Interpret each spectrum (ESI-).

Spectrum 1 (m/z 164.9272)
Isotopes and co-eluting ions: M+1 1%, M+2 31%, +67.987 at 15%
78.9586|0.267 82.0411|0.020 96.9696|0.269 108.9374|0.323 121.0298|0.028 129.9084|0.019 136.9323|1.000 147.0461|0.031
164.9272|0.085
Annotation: Reads as inorganic or metal-containing ion. Confidence 0.80. Retention time: 620 s. CE 40.

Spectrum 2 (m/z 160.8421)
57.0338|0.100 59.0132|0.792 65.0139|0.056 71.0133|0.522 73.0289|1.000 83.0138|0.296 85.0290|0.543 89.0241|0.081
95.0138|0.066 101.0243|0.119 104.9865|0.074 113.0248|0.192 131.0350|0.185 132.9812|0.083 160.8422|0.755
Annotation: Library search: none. No confident formula. The spectrum may be mixed. Retention time: 620 s. CE 40.

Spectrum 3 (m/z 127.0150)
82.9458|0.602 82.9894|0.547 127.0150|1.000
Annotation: Best ion formula, uncertain: C4H3N2O3-. This scan alone may not settle the call. The spectrum may be mixed. Retention time: 620 s. CE 40.

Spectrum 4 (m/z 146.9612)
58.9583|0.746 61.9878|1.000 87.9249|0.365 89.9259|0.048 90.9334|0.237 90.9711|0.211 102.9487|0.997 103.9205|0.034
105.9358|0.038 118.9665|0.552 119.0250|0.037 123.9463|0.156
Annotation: Reads as inorganic or metal-containing ion. Confidence 0.80. The spectrum may be mixed. Retention time: 620 s. CE 40.

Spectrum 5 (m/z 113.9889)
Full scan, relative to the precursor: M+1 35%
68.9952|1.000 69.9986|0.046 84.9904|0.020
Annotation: Likely Trifluoroacetic acid, O=C(O)C(F)(F)F (C2HF3O2, [M-H]-). Class: Carboxylic acids and derivatives. What was isolated is the M+1 isotope of that ion. Confidence 0.77. Retention time: 621 s. CE 40.

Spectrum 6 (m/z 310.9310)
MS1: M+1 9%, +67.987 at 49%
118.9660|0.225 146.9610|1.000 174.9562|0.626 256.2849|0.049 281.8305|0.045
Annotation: Reads as inorganic or metal-containing ion. This scan alone may not settle the call. Confidence 0.78. Retention time: 622 s. CE 40.

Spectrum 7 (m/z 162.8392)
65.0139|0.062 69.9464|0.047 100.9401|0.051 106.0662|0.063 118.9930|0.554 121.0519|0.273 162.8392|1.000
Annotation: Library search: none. No confident formula. The spectrum may be mixed. Retention time: 623 s. CE 40.

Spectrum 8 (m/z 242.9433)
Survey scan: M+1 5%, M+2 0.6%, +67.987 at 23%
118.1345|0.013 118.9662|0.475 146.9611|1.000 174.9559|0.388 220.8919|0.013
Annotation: Reads as inorganic or metal-containing ion. This scan alone may not settle the call. Confidence 0.78. Retention time: 624 s. CE 40.

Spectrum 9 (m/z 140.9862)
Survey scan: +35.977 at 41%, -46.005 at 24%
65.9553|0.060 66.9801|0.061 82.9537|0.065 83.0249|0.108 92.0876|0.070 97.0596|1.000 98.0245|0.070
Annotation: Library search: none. No confident formula. Retention time: 624 s. CE 40.

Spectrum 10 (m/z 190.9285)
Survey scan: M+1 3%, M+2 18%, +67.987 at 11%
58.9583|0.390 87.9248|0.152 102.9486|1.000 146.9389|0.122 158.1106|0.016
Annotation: Reads as inorganic or metal-containing ion. Confidence 0.80. Retention time: 626 s. CE 40.

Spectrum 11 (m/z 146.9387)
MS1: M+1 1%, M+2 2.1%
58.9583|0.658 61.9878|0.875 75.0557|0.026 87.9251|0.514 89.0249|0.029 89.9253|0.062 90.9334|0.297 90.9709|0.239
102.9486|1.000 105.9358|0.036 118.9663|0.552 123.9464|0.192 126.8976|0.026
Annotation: Reads as inorganic or metal-containing ion. Confidence 0.80. Retention time: 628 s. CE 40.

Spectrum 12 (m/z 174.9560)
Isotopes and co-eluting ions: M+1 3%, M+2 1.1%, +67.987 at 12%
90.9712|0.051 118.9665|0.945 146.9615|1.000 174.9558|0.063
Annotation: Likely calcium adduct ion: CaC3H3O6-. Confidence 0.89. Retention time: 629 s. CE 40.

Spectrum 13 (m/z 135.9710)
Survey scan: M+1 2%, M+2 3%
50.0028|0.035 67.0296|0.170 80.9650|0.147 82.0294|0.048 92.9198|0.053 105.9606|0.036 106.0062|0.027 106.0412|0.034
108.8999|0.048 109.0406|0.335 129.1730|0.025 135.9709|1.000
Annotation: C2H2NO4S-; most likely C2H3NO4S as [M-H]-. No structure assigned. Retention time: 630 s. CE 40.

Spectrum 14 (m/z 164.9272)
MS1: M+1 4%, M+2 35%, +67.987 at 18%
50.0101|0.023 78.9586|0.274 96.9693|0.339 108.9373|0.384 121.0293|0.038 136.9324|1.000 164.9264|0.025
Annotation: Reads as inorganic or metal-containing ion. Confidence 0.80. Retention time: 631 s. CE 40.

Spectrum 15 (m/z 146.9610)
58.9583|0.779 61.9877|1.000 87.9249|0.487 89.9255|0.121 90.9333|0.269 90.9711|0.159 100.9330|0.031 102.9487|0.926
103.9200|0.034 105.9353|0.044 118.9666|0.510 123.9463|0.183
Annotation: Reads as inorganic or metal-containing ion. Confidence 0.80. The spectrum may be mixed. Retention time: 632 s. CE 40.

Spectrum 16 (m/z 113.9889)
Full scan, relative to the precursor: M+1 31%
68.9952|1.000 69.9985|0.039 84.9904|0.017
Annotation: Likely Trifluoroacetic acid, O=C(O)C(F)(F)F (C2HF3O2, [M-H]-). What was isolated is the M+1 isotope of that ion. Confidence 0.77. Retention time: 632 s. CE 40.

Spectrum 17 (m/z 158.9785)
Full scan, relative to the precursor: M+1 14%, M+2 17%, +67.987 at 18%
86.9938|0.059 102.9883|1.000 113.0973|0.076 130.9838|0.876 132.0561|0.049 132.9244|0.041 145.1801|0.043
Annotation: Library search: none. No confident formula. Neutral losses: CO to 130.9838. Retention time: 632 s. CE 40.

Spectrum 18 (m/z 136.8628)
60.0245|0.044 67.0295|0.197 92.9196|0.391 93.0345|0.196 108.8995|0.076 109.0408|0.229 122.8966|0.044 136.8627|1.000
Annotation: Reads as inorganic or metal-containing ion. Confidence 0.80. The spectrum may be mixed. Retention time: 633 s. CE 40.

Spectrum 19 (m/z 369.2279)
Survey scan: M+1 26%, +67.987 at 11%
64.9010|0.087 90.0070|0.083 104.0638|0.096 110.8721|0.089 118.9666|0.085 125.0970|0.121(C8H13O-) 140.1324|0.092 169.0873|1.000(C9H13O3-)
195.1020|0.434(C11H15O3-) 213.8176|0.094 330.9348|0.097
Annotation: Tentatively TXB2, CCCCCC(O)C=CC1OC(O)CC(O)C1CC=CCCCC(=O)O (C20H34O6, [M-H]-). Class: Fatty Acyls. Confidence 0.67. Retention time: 633 s. CE 40.
Chance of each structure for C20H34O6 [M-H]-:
- TXB2, CCCCCC(O)C=CC1OC(O)CC(O)C1CC=CCCCC(=O)O, p=0.67
- not listed, p=0.33

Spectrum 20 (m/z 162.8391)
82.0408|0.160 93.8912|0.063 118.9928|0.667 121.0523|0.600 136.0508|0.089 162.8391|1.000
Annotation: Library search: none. No confident formula. The spectrum may be mixed. Retention time: 635 s. CE 40.

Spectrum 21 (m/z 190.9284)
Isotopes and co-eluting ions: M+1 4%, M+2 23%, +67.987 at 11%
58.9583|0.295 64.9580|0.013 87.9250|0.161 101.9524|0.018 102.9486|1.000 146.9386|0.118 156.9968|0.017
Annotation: Reads as inorganic or metal-containing ion. Confidence 0.80. Retention time: 636 s. CE 40.

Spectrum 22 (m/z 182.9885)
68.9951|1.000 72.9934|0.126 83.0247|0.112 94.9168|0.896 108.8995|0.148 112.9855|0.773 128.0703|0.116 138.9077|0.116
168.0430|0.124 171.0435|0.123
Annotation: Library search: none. No confident formula. The spectrum may be mixed. Retention time: 636 s. CE 40.

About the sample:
Source: Canis lupus familiaris
Acquired on: Thermo Q Exactive Orbitrap
Material: serum
Run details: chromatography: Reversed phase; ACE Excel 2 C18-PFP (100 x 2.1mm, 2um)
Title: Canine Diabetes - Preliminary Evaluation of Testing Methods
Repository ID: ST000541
